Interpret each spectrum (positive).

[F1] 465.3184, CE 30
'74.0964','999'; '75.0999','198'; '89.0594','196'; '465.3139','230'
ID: Ion formula C25H46NaO6+; adduct and structure open. Another ion of the same compound would help confirm this. Some main peaks are unassigned, so the spectrum may be mixed. The spectrum may be mixed. Retention 1527 s.

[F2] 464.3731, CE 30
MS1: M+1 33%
'74.0963','999' C4H12N+; '88.1119','111' C5H14N+; '102.1274','26'; '171.1379','12'
ID: Ion formula probably C28H50NO4+. Retention 1527 s.

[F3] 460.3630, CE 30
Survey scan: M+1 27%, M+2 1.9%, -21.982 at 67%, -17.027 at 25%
'119.0855','495' C9H11+; '121.0529','162'; '159.0653','999' C7H11O4+; '267.2680','184' C18H35O+ (loss of C7H15NO5); '275.8264','171'; '383.3136','475'
ID: Ion formula probably C25H50NO6+. Retention 1528 s.

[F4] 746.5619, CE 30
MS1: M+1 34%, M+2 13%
'89.0595','999' C4H9O2+; '133.0864','543' C6H13O3+; '177.1138','194' C11H15NO+•; '253.8259','164'; '708.5068','209'
ID: Ion C37H80NO13+, likely [M+NH4]+ of C37H76O13; structure open. Retention 1528 s.
Ranked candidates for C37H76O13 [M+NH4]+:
  CCCCCCCCCCCCCOCCOCCOCCOCCOCCOCCOCCOCCOCCOCCOCCOCCO 0.18
  none of these 0.82

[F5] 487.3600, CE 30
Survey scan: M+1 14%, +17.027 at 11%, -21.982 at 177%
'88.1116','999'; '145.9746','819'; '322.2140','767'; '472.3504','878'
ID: Ion formula C25H52NaO7+; adduct and structure open. Another ion of the same compound would help confirm this. Some main peaks are unassigned, so the spectrum may be mixed. Retention 1528 s.

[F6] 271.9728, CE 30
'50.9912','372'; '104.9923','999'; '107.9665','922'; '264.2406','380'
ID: Reads as salt cluster ion (C4H6NO7Na4+). A better scan would help confirm this. Retention 1528 s.

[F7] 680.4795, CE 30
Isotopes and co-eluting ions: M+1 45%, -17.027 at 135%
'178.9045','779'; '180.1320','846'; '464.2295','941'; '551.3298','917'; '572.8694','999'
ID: Ion formula probably C42H67NO4P+. A better scan would help confirm this. Some main peaks are unassigned, so the spectrum may be mixed. Retention 1528 s.

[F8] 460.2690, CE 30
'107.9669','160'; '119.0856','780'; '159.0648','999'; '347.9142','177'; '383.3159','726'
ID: Fragments with one fitting formula: 159.0648 C7H11O4+, 119.0856 C9H11+. The spectrum may be mixed. Retention 1528 s.

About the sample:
Source: Caenorhabditis elegans
Instrument: Thermo Orbitrap ID-X Tribrid
Study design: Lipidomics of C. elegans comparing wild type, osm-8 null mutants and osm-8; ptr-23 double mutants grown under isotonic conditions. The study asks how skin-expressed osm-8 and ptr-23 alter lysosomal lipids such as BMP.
Material: whole worms (day 1 adults)
Genotype: wild type
Time: day 1 adult
Method: positive mode lipidomics, C18
Medium: NGM plates with OP50, 51 mM NaCl
Data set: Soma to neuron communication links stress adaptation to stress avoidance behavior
